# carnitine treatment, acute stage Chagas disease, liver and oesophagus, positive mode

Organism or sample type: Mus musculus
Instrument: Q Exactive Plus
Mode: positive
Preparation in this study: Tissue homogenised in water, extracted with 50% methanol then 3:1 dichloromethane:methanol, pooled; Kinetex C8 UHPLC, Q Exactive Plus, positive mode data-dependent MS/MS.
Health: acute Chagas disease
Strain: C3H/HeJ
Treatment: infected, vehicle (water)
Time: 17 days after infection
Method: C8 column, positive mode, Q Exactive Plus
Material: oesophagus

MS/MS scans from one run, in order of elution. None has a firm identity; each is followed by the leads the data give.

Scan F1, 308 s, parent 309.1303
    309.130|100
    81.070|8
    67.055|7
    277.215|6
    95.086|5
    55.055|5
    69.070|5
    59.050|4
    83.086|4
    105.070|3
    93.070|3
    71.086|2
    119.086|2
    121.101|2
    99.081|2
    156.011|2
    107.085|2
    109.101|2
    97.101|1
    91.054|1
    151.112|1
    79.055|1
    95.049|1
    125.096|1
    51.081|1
C14H22NaO6+; most likely C14H22O6 as [M+Na]+. No structure assigned. A better scan would help confirm this. (p = 0.70).
Peaks:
- 55.055: C4H7+
- 59.050: C3H7O+
- 67.055: C5H7+
- 69.070: C5H9+
- 71.086: C5H11+
- 79.055: C6H7+
- 81.070: C6H9+
- 83.086: C6H11+
- 91.054: C7H7+
- 93.070: C7H9+
- 95.049: C6H7O+
- 95.086: C7H11+
- 97.101: C7H13+
- 99.081: C6H11O+
- 105.070: C8H9+
- 107.085: C8H11+
- 109.101: C8H13+
- 119.086: C9H11+
- 121.101: C9H13+
- 125.096: C8H13O+
- 151.112: C10H15O+
- 309.130: C14H22NaO6+ precursor

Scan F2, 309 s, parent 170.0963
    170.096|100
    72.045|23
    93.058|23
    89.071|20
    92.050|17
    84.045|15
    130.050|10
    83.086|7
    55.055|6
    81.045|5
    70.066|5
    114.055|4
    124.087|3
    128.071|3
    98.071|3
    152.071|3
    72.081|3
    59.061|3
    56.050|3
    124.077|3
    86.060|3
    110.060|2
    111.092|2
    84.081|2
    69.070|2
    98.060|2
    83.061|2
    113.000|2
The ion is C12H12N+.

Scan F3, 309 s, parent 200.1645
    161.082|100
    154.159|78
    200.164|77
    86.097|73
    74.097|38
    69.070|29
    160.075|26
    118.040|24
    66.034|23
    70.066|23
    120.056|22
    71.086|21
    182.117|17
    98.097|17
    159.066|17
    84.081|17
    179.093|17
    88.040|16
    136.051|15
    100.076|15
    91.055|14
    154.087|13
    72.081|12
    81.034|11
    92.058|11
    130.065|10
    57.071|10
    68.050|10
C11H22NO2+; most likely C11H21NO2 as [M+H]+. No structure assigned. (p = 0.77).
Peaks:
- 57.071: C4H9+
- 66.034: C4H4N+
- 68.050: C4H6N+
- 69.070: C5H9+
- 70.066: C4H8N+
- 71.086: C5H11+
- 72.081: C4H10N+
- 74.097: C4H12N+
- 81.034: C5H5O+
- 84.081: C5H10N+
- 86.097: C5H12N+
- 88.040: C3H6NO2+
- 91.055: C7H7+
- 98.097: C6H12N+
- 100.076: C5H10NO+
- 154.159: C10H20N+ (loss of CH2O2)
- 200.164: C11H22NO2+ precursor

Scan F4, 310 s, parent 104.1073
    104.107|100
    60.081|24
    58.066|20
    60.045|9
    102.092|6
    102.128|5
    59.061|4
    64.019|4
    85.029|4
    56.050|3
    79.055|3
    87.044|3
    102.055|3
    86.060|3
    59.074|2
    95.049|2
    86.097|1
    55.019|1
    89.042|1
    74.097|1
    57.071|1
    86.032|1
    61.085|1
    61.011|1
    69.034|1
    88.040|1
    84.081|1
Best ion formula, uncertain: C5H14NO+. (p = 0.83).
Peaks:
- 56.050: C3H6N+ (loss of C2H8O)
- 58.066: C3H8N+ (loss of C2H6O)
- 60.045: C2H6NO+ (loss of C3H8)
- 60.081: C3H10N+ (loss of C2H4O)
- 74.097: C4H12N+ (loss of CH2O)
- 86.097: C5H12N+ (loss of H2O)
- 104.107: C5H14NO+ precursor

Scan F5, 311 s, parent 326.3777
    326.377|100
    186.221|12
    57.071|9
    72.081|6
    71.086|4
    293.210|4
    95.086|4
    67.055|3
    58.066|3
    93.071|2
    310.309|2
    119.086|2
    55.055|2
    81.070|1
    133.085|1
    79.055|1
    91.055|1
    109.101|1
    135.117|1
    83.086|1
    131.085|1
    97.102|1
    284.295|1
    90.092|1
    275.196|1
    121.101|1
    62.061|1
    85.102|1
[M]+ of C22H48N; probably Didecyl-dimethylammonium, CCCCCCCCCC[N+](C)(C)CCCCCCCCCC or a near isomer. Class: Organonitrogen compounds. (p = 0.89).
Peaks:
- 55.055: C4H7+
- 57.071: C4H9+
- 58.066: C3H8N+
- 71.086: C5H11+
- 72.081: C4H10N+
- 83.086: C6H11+
- 85.102: C6H13+
- 97.102: C7H13+
- 186.221: C12H28N+
- 326.377: C22H48N+ precursor
Ranked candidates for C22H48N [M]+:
- Didecyl-dimethylammonium, CCCCCCCCCC[N+](C)(C)CCCCCCCCCC, p=0.89
- none of these, p=0.11

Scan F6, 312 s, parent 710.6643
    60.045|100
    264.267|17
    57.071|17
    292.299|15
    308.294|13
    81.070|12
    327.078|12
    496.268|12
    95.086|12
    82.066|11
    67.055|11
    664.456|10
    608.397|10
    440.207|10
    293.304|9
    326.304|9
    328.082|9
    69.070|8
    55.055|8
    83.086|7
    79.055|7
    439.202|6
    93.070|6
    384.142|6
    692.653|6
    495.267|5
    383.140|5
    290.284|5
C44H88NO5+; most likely C44H87NO5 as [M+H]+. No structure assigned. (p = 0.94).
Peaks:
- 55.055: C4H7+
- 57.071: C4H9+
- 60.045: C2H6NO+
- 67.055: C5H7+
- 69.070: C5H9+
- 79.055: C6H7+
- 81.070: C6H9+
- 82.066: C5H8N+
- 83.086: C6H11+
- 93.070: C7H9+
- 95.086: C7H11+
- 290.284: C20H36N+
- 292.299: C20H38N+
- 692.653: C44H86NO4+ (loss of H2O)

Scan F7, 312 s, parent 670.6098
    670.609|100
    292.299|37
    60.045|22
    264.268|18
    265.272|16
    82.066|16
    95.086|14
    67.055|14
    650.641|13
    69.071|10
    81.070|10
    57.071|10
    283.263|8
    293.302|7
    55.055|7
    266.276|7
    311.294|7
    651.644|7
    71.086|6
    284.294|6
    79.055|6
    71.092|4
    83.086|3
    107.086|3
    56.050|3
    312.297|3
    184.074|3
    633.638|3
C42H81NNaO3+; most likely C42H81NO3 as [M+Na]+. No structure assigned. Class: Sphingolipids. (p = 0.85).
Peaks:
- 55.055: C4H7+
- 56.050: C3H6N+
- 57.071: C4H9+
- 60.045: C2H6NO+
- 67.055: C5H7+
- 69.071: C5H9+
- 71.086: C5H11+
- 79.055: C6H7+
- 81.070: C6H9+
- 82.066: C5H8N+
- 83.086: C6H11+
- 95.086: C7H11+
- 107.086: C8H11+
- 283.263: C18H35O2+
- 284.294: C18H38NO+
- 311.294: C20H39O2+
- 670.609: C42H81NNaO3+ precursor

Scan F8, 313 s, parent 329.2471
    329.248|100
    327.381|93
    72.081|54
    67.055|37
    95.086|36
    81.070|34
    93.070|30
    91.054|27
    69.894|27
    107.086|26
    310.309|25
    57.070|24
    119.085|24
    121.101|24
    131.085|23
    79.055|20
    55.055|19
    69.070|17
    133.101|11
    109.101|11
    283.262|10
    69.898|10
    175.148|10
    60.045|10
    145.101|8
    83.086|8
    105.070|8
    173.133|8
The ion is C22H33O2+. (p = 1.00).
Peaks:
- 55.055: C4H7+
- 57.070: C4H9+
- 67.055: C5H7+
- 69.070: C5H9+
- 79.055: C6H7+
- 81.070: C6H9+
- 83.086: C6H11+
- 91.054: C7H7+
- 93.070: C7H9+
- 95.086: C7H11+
- 105.070: C8H9+
- 107.086: C8H11+
- 109.101: C8H13+
- 119.085: C9H11+
- 121.101: C9H13+
- 131.085: C10H11+
- 133.101: C10H13+
- 145.101: C11H13+
- 173.133: C13H17+
- 175.148: C13H19+
- 329.248: C22H33O2+ precursor

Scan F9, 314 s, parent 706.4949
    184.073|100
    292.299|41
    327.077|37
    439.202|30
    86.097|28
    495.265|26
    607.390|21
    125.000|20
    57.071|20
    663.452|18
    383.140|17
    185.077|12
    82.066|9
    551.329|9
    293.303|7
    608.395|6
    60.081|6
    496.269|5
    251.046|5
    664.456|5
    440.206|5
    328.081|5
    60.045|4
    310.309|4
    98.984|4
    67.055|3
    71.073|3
By mass alone: 86.097 C5H12N+, 82.066 C5H8N+, 60.081 C3H10N+, 57.071 C4H9+.

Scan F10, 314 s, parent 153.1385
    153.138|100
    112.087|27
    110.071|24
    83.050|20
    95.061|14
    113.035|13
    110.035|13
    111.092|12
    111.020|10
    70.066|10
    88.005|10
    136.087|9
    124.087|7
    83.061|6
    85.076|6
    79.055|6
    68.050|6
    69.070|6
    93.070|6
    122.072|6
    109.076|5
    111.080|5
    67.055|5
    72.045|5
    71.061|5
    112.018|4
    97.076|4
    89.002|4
The ion is C9H17N2+. A better scan would help confirm this.

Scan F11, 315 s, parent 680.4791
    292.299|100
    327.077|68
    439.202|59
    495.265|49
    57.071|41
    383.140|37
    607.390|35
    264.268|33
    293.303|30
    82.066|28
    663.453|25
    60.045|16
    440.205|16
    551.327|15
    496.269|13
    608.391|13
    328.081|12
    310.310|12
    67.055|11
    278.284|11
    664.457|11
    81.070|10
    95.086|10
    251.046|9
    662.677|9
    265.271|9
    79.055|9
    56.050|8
Best ion formula, uncertain: C42H67NO4P+. (p = 0.73).
Peaks:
- 57.071: C4H9+
- 67.055: C5H7+
- 79.055: C6H7+
- 81.070: C6H9+
- 95.086: C7H11+
- 264.268: C18H34N+
- 278.284: C19H36N+
- 292.299: C20H38N+
- 310.310: C20H40NO+
- 327.077: C18H16O4P+
- 383.140: C22H24O4P+
- 439.202: C26H32O4P+
- 495.265: C30H40O4P+
- 551.327: C34H48O4P+
- 607.390: C38H56O4P+ (loss of C4H11N)
- 663.453: C42H64O4P+ (loss of NH3)

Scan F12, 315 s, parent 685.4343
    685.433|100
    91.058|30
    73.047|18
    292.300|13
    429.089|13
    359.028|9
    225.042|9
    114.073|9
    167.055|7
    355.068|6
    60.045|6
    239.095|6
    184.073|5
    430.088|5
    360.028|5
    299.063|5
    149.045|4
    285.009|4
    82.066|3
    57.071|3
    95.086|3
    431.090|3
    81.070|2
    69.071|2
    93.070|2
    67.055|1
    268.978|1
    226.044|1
The ion is C42H63NaO4P+. Another ion of the same compound would help confirm this.

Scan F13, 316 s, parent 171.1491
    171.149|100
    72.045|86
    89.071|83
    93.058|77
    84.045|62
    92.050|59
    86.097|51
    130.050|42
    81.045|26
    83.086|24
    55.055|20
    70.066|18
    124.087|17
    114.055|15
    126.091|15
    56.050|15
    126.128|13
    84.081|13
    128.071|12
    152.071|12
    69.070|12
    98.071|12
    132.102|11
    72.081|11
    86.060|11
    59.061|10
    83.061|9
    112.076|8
Best ion formula, uncertain: C9H19N2O+. (p = 0.57).
Peaks:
- 55.055: C4H7+
- 56.050: C3H6N+
- 59.061: C2H7N2+
- 69.070: C5H9+
- 70.066: C4H8N+
- 72.045: C3H6NO+ (loss of C6H13N)
- 72.081: C4H10N+ (loss of C5H9NO)
- 81.045: C4H5N2+ (loss of C5H14O)
- 83.061: C4H7N2+ (loss of C5H12O)
- 83.086: C6H11+ (loss of C3H8N2O)
- 84.045: C4H6NO+ (loss of C5H13N)
- 84.081: C5H10N+ (loss of C4H9NO)
- 86.060: C4H8NO+ (loss of C5H11N)
- 86.097: C5H12N+ (loss of C4H7NO)
- 89.071: C3H9N2O+ (loss of C6H10)
- 92.050: C6H6N+ (loss of C3H13NO)
- 93.058: C6H7N+•
- 112.076: C6H10NO+ (loss of C3H9N)
- 126.091: C7H12NO+ (loss of C2H7N)
- 126.128: C8H16N+ (loss of CH3NO)
- 171.149: C9H19N2O+ precursor

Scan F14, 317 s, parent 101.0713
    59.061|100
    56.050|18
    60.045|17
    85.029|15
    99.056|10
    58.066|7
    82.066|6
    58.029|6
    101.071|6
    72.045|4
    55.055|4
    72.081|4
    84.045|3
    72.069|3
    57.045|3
C4H9N2O+; most likely C4H8N2O as [M+H]+. No structure assigned. (p = 0.81).
Peaks:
- 56.050: C3H6N+ (loss of CH3NO)
- 58.029: C2H4NO+ (loss of C2H5N)
- 58.066: C3H8N+ (loss of HNCO)
- 59.061: C2H7N2+ (loss of C2H2O)
- 60.045: C2H6NO+ (loss of C2H3N)
- 72.045: C3H6NO+ (loss of CH3N)
- 101.071: C4H9N2O+ precursor

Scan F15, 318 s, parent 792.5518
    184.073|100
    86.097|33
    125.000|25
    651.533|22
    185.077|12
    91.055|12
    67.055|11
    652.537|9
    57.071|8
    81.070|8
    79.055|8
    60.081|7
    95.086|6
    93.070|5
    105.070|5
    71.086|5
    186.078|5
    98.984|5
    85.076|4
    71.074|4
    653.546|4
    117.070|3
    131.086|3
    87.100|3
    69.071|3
Best ion formula, uncertain: C45H79NO8P+. Class: Glycerophospholipids. (p = 0.85).
Peaks:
- 57.071: C4H9+
- 60.081: C3H10N+
- 67.055: C5H7+
- 71.086: C5H11+
- 79.055: C6H7+
- 81.070: C6H9+
- 86.097: C5H12N+
- 91.055: C7H7+
- 93.070: C7H9+
- 95.086: C7H11+
- 98.984: H4O4P+
- 105.070: C8H9+
- 125.000: C2H6O4P+
- 184.073: C5H15NO4P+
